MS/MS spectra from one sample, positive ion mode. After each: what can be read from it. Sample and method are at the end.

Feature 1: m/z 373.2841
92.049 514 C6H6N+
93.057 373
94.065 177 C6H8N+
106.065 831 C7H8N+
107.072 151
118.065 120 C8H8N+
119.072 180
120.080 406
132.081 357 C9H10N+
134.096 187 C9H12N+
146.096 142 C10H12N+
148.112 255 C10H14N+
162.127 175 C11H16N+
176.070 228 C10H10NO2+
176.143 128 C12H18N+
178.086 265 C10H12NO2+
182.190 570 C12H24N+
188.143 158 C13H18N+
190.159 999
191.162 134
202.158 122 C14H20N+
204.175 233 C14H22N+
216.174 125 C15H22N+
218.190 140 C15H24N+
281.200 122
284.734 236
295.217 226 C20H27N2+ loss of C3H10O2
373.285 168 C23H37N2O2+ (precursor)
Assignment: Ion formula probably C23H37N2O2+. It comes off at 388 s.

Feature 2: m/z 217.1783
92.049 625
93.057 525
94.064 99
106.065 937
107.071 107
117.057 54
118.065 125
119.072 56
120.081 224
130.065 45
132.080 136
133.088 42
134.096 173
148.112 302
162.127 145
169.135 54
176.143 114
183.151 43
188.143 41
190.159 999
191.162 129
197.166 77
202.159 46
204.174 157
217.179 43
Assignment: The ion is C15H22N+. What was isolated is the M+1 isotope of that ion. It comes off at 390 s.

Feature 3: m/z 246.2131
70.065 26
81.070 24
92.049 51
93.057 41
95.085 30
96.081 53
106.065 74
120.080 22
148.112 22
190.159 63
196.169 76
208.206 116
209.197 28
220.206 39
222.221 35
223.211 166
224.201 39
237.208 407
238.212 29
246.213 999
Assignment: No annotation. It comes off at 390 s.

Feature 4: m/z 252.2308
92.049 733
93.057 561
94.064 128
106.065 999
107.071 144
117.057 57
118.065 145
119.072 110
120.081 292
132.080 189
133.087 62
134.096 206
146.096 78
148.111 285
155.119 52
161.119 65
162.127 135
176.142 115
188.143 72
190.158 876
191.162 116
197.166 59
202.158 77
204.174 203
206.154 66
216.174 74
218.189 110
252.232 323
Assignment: Ranked ion formulas (unconfirmed): C16H30NO+ (score 0.60, explains 71%). If right, neutral C16H29NO, [M+H]+. Assuming C16H30NO+: peaks explained: 218.189 C15H24N+, 204.174 C14H22N+, 134.096 C9H12N+, 106.065 C7H8N+, 94.064 C6H8N+, 92.049 C6H6N+. It comes off at 390 s.

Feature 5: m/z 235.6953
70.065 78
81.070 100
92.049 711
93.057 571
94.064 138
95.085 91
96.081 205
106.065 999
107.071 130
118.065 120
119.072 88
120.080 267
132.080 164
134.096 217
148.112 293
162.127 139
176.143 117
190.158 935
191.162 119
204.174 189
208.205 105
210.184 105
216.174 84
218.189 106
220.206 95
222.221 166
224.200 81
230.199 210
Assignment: No annotation. It comes off at 391 s.

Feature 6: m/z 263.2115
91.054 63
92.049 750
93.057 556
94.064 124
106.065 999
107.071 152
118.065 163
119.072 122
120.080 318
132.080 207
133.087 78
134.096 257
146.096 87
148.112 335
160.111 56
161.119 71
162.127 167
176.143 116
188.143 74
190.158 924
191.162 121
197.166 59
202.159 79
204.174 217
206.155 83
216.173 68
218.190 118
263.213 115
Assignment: Precursor loses CH3NO to 218.190. Low-mass fragments fit 148.112 C10H14N+, 132.080 C9H10N+, 118.065 C8H8N+, 106.065 C7H8N+, 92.049 C6H6N+, 91.054 C7H7+. Ranked ion formulas (unconfirmed): C16H27N2O+ (score 0.46, explains 93%). It comes off at 391 s.

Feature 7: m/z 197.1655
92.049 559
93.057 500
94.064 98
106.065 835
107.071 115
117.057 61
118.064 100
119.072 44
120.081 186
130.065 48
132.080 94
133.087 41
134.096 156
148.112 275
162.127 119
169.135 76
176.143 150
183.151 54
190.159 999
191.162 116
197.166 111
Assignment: Precursor loses H2O + NH3 to 162.127. It comes off at 391 s.

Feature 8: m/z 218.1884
92.049 696 C6H6N+
93.057 562
94.064 126 C6H8N+
106.065 988 C7H8N+
107.071 124
117.057 59
118.065 129 C8H8N+
119.072 72
120.080 230
130.065 47
132.080 140 C9H10N+ loss of C6H14
133.088 43
134.096 187 C9H12N+ loss of C6H12
146.096 45 C10H12N+ loss of C5H12
148.112 279 C10H14N+ loss of C5H10
160.111 41 C11H14N+ loss of C4H10
162.127 144 C11H16N+ loss of C4H8
169.135 51
176.143 122 C12H18N+ loss of C3H6
183.151 44
188.143 54 C13H18N+ loss of C2H6
190.158 999
191.162 112
197.166 77
202.159 50 C14H20N+ loss of CH4
204.174 185 C14H22N+ loss of CH2
216.174 54
218.190 75 C15H24N+ (precursor)
Assignment: Ion C15H24N+, likely [M+H]+ of C15H23N; structure open. It comes off at 393 s.

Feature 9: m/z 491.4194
106.065 20 C7H8N+
190.158 37
208.205 34 C14H26N+
220.205 46 C15H26N+
236.200 28 C15H26NO+
379.310 29
455.399 84 C30H51N2O+ loss of 2 H2O
456.402 25
473.409 396 C30H53N2O2+ loss of H2O
474.412 128
475.415 23
489.440 23
491.420 999 C30H55N2O3+ (precursor)
Assignment: Ion C30H55N2O3+, likely [M+H]+ of C30H54N2O3; structure open. It comes off at 394 s.

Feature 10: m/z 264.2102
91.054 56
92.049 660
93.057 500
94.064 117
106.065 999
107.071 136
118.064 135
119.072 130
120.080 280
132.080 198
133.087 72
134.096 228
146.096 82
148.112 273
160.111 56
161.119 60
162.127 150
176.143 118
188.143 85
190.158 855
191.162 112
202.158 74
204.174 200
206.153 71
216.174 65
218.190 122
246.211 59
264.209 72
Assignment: No confident match or formula. It comes off at 395 s.

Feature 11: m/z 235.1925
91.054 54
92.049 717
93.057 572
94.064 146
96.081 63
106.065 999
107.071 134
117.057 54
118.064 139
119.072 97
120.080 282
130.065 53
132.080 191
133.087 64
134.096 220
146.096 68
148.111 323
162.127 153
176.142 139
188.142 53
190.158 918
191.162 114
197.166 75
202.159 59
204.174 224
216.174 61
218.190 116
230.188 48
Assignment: Low-mass fragments fit 146.096 C10H12N+, 134.096 C9H12N+, 132.080 C9H10N+, 106.065 C7H8N+, 96.081 C6H10N+, 92.049 C6H6N+. It comes off at 396 s.

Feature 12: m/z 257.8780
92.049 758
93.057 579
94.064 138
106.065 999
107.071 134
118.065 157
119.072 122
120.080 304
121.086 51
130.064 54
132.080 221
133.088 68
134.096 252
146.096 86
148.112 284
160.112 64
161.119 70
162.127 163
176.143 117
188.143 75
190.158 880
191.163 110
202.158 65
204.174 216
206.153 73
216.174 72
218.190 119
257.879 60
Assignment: Not annotated. It comes off at 396 s.

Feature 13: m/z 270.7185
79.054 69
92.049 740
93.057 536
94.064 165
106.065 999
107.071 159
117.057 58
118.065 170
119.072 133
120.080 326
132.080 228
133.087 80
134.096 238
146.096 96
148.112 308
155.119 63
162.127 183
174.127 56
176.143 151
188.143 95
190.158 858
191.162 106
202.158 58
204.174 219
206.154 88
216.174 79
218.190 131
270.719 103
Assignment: No confident match or formula. It comes off at 396 s.

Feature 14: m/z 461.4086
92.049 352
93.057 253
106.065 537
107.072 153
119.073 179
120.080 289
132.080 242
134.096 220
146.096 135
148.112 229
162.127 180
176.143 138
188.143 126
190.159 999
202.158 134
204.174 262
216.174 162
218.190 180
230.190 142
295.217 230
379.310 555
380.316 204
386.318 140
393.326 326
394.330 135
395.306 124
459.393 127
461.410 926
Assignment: Low-mass fragments fit 162.127 C11H16N+, 148.112 C10H14N+, 146.096 C10H12N+, 134.096 C9H12N+, 106.065 C7H8N+, 92.049 C6H6N+. It comes off at 398 s.

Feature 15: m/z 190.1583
92.049 273 C6H6N+ loss of C7H14
93.057 316
94.064 68 C6H8N+ loss of C7H12
106.065 440 C7H8N+ loss of C6H12
107.071 68
118.064 50 C8H8N+ loss of C5H12
120.081 87
134.096 103 C9H12N+ loss of C4H8
148.112 183 C10H14N+ loss of C3H6
162.127 72 C11H16N+ loss of C2H4
176.143 71 C12H18N+ loss of CH2
183.151 65
188.143 63
190.159 999
Assignment: Ion C13H20N+, likely [M+H]+ of C13H19N; structure open. Likely class: Pyridines and derivatives. It comes off at 399 s.
Chance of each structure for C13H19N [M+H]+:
- 3-oct-7-enylpyridine, C=CCCCCCCc1cccnc1 0.32
- 2-oct-7-enylpyridine, C=CCCCCCCc1ccccn1 0.07
- 3-(5-cyclopropylpentyl)pyridine, c1cncc(CCCCCC2CC2)c1 0.03
- not listed 0.58

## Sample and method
Organism: Xestospongia (sponge)
Study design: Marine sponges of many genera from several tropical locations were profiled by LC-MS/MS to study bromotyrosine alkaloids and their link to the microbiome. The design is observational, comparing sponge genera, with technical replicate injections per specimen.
Material: frozen sponge tissue
Setting: Solomon Islands
Method: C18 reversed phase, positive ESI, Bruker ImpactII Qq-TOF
Extract: dichloromethane-methanol (1:1)
Dataset: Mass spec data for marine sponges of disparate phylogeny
Keywords: Marine sponge, Natural products
MassIVE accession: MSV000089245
